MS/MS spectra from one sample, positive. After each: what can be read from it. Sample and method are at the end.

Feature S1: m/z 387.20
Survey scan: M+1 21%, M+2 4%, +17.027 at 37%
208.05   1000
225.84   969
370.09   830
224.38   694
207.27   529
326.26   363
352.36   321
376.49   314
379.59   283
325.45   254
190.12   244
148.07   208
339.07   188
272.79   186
Ion formula probably C19H31O8+. The call may need more than this one scan. It comes off at 2364 s. CE 35.

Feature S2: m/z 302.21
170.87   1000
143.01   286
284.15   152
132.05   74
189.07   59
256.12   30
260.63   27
Ion formula probably C14H28N3O4+. The call may need more than this one scan. It comes off at 2402 s. CE 35.

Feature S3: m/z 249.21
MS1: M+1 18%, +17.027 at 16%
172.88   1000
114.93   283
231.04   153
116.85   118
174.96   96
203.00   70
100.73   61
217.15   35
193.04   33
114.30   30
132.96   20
Ion formula probably C13H29O4+. The call may need more than this one scan. It comes off at 2402 s. CE 35.

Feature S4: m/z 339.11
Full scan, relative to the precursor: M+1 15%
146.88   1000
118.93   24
Ion formula probably C16H19O8+. The call may need more than this one scan. It comes off at 2436 s. CE 35.

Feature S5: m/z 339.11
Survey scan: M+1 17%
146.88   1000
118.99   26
Ion formula probably C16H19O8+. The call may need more than this one scan. It comes off at 2440 s. CE 35.

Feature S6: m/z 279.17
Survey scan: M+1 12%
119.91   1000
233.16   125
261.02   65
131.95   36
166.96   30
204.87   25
Ion formula probably C15H23N2O3+. The call may need more than this one scan. It comes off at 2468 s. CE 35.

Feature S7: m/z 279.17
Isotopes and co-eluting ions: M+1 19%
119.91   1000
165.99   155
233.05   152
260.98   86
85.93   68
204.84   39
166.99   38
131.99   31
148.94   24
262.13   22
Ion formula probably C15H23N2O3+. The call may need more than this one scan. It comes off at 2472 s. CE 35.

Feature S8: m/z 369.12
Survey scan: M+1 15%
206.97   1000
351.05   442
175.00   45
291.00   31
Ion formula probably C17H21O9+. The call may need more than this one scan. It comes off at 2491 s. CE 35.

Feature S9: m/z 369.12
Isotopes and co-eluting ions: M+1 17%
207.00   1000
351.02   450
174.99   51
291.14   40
Ion formula probably C17H21O9+. The call may need more than this one scan. It comes off at 2495 s. CE 35.

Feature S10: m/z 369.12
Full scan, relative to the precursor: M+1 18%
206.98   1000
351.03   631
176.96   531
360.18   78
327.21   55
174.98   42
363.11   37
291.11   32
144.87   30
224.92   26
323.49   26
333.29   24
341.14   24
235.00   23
Ion formula probably C17H21O9+. The call may need more than this one scan. It comes off at 2529 s. CE 35.

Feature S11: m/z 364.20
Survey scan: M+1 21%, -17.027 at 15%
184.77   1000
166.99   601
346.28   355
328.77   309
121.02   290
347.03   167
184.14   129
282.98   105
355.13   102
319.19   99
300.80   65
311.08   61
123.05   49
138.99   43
Ion formula probably C16H30NO8+. The call may need more than this one scan. It comes off at 2552 s. CE 35.

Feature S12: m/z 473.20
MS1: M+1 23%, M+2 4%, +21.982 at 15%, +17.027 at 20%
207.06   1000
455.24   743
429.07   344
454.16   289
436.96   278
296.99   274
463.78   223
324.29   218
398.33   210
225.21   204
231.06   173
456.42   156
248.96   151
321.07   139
Ion formula probably C22H33O11+. The call may need more than this one scan. It comes off at 2595 s. CE 35.

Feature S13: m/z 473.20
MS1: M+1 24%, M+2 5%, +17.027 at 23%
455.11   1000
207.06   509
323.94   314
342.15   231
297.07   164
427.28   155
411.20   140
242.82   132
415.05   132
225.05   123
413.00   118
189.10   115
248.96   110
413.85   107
Ion formula probably C22H33O11+. The call may need more than this one scan. It comes off at 2599 s. CE 35.

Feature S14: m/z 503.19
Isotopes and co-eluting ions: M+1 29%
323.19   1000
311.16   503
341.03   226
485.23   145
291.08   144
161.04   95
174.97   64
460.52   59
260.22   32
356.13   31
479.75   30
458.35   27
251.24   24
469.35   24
Ion formula probably C26H31O10+. The call may need more than this one scan. It comes off at 2609 s. CE 35.

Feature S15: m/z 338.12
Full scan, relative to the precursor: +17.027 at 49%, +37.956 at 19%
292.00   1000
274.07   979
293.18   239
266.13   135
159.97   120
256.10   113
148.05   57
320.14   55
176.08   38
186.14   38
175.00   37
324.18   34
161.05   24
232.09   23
Ion formula probably C16H20NO7+. The call may need more than this one scan. It comes off at 2614 s. CE 35.

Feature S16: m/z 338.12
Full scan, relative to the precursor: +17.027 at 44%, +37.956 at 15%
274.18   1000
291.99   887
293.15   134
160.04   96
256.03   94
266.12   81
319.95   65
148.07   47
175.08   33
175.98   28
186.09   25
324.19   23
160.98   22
Ion formula probably C16H20NO7+. The call may need more than this one scan. It comes off at 2618 s. CE 35.

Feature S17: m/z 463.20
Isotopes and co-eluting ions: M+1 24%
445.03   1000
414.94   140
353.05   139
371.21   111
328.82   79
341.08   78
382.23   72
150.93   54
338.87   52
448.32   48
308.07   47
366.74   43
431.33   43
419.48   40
Ion formula probably C24H31O9+. The call may need more than this one scan. It comes off at 2622 s. CE 35.

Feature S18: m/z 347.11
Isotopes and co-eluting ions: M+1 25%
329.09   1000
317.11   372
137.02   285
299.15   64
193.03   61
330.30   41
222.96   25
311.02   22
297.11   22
Ion formula probably C18H19O7+. The call may need more than this one scan. It comes off at 2632 s. CE 35.

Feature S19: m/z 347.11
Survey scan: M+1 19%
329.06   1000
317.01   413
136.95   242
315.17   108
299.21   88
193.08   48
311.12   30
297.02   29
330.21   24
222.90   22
Ion formula probably C18H19O7+. The call may need more than this one scan. It comes off at 2639 s. CE 35.

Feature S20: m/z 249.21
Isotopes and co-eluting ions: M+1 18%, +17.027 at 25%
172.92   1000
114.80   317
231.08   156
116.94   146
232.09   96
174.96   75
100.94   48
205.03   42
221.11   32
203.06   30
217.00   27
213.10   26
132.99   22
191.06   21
Ion formula probably C13H29O4+. The call may need more than this one scan. It comes off at 2645 s. CE 35.

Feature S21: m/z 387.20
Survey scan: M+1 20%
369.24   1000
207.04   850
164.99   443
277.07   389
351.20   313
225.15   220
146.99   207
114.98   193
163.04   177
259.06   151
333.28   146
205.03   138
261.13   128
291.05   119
Ion formula probably C19H31O8+. The call may need more than this one scan. It comes off at 2648 s. CE 35.

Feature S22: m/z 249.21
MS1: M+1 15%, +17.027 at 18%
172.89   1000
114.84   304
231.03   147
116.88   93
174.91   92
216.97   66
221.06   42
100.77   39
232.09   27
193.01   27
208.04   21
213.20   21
Ion formula probably C13H29O4+. The call may need more than this one scan. It comes off at 2681 s. CE 35.

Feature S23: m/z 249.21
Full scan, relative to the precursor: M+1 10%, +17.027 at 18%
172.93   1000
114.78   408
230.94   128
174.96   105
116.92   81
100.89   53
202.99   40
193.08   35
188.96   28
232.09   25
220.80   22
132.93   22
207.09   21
Ion formula probably C13H29O4+. The call may need more than this one scan. It comes off at 2720 s. CE 35.

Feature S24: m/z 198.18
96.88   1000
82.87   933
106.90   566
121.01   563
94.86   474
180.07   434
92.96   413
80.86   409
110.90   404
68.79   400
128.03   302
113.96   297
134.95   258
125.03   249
Ion formula probably C12H24NO+. The call may need more than this one scan. It comes off at 2724 s. CE 35.

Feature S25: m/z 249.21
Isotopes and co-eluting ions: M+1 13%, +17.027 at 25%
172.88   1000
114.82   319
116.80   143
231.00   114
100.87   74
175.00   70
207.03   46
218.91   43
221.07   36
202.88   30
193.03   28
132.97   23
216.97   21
Ion formula probably C13H29O4+. The call may need more than this one scan. It comes off at 2725 s. CE 35.

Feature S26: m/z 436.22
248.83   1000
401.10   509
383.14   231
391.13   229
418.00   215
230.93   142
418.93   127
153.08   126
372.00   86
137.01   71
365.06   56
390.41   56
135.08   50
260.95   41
Ion formula probably C19H34NO10+. The call may need more than this one scan. It comes off at 2762 s. CE 35.

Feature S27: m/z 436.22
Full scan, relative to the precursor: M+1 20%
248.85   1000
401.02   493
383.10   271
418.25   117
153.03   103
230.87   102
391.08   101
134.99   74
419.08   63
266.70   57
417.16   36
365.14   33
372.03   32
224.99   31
Ion formula probably C19H34NO10+. The call may need more than this one scan. It comes off at 2765 s. CE 35.

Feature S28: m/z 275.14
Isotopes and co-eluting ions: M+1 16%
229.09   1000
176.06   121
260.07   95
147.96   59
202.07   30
Ion formula probably C15H19N2O3+. The call may need more than this one scan. It comes off at 2766 s. CE 35.

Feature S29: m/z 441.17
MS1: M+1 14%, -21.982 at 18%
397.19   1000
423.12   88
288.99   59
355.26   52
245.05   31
Ion formula probably C19H30NaO10+. The call may need more than this one scan. It comes off at 2775 s. CE 35.
Ranked candidates for C19H30O10 [M+Na]+: 0.12 CC(C)C1=CC(OC2OC(COC(=O)CC(=O)O)C(O)C(O)C2O)C(C)(O)CC1; 0.04 C=CC(C)(O)CCC=C(C)COC1OC(COC(=O)CC(=O)O)C(O)C(O)C1O (in silico); 0.84 other

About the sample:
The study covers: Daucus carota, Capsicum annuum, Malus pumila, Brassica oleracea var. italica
Acquired on: LTQ-FT (Thermo Fisher Scientific)
This injection: isolate: KDRI2022_SE62_KP005; tissue: shoot; organism: Brassica rapa var. pekinensis
Study: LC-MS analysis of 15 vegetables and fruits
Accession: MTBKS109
